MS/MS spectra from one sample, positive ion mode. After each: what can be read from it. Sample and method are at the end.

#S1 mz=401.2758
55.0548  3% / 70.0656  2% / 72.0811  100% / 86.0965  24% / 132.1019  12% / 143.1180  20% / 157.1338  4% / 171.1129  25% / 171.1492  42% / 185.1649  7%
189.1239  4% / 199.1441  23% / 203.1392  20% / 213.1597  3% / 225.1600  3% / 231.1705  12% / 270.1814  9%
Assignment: Likely formula C19H36N4O5 ([M+H]+, ion C19H37N4O5+). Likely class: Polypeptides. This scan alone may not settle the call. Estimated probability 0.92. RT 164 s.
Peak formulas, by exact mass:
270.1814 C13H24N3O3+ (C6H13NO2 lost)
231.1705 C11H23N2O3+ (C8H14N2O2 lost)
203.1392 C9H19N2O3+ (C10H18N2O2 lost)
199.1441 C10H19N2O2+
185.1649 C10H21N2O+
171.1492 C9H19N2O+
171.1129 C8H15N2O2+
143.1180 C7H15N2O+
132.1019 C6H14NO2+
86.0965 C5H12N+
72.0811 C4H10N+

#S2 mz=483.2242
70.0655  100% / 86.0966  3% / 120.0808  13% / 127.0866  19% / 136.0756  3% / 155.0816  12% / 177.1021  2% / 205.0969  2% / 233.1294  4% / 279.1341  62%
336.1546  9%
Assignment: Best ion formula, uncertain: C25H31N4O6+. Another ion of the same compound would help confirm this. Estimated probability 0.80. RT 165 s.
Peak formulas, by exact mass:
336.1546 C16H22N3O5+ (C9H9NO lost)
279.1341 C14H19N2O4+
233.1294 C13H17N2O2+
155.0816 C7H11N2O2+
127.0866 C6H11N2O+
120.0808 C8H10N+
70.0655 C4H8N+

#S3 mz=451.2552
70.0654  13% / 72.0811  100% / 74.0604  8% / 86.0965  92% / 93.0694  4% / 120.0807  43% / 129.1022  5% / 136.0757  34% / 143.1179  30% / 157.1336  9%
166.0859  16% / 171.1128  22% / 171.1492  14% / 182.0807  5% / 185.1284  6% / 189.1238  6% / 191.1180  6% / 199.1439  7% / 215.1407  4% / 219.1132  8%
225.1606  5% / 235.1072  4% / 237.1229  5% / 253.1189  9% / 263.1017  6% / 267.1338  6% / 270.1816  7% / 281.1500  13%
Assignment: [M+H]+ of C22H34N4O6; a weak lead is Aspergillide G, CC(N)C(=O)NC(C(=O)NC(C(=O)NC(Cc1ccc(O)cc1)C(=O)O)C(C)C)C(C)C or something close to it. Estimated probability 0.51. RT 168 s.
Peak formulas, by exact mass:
281.1500 C14H21N2O4+ (C8H14N2O2 lost)
270.1816 C13H24N3O3+ (C9H11NO3 lost)
267.1338 C13H19N2O4+ (C9H16N2O2 lost)
253.1189 C12H17N2O4+ (C10H18N2O2 lost)
237.1229 C12H17N2O3+
235.1072 C12H15N2O3+
225.1606 C12H21N2O2+
219.1132 C12H15N2O2+
199.1439 C10H19N2O2+
191.1180 C11H15N2O+
189.1238 C8H17N2O3+
185.1284 C9H17N2O2+
182.0807 C9H12NO3+
171.1492 C9H19N2O+
171.1128 C8H15N2O2+
166.0859 C9H12NO2+
157.1336 C8H17N2O+
143.1179 C7H15N2O+
136.0757 C8H10NO+
129.1022 C6H13N2O+
120.0807 C8H10N+
93.0694 C7H9+
86.0965 C5H12N+
74.0604 C3H8NO+
72.0811 C4H10N+
70.0654 C4H8N+

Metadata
Source given for the study: environmental samples
Mass spectrometer: Q Exactive
Study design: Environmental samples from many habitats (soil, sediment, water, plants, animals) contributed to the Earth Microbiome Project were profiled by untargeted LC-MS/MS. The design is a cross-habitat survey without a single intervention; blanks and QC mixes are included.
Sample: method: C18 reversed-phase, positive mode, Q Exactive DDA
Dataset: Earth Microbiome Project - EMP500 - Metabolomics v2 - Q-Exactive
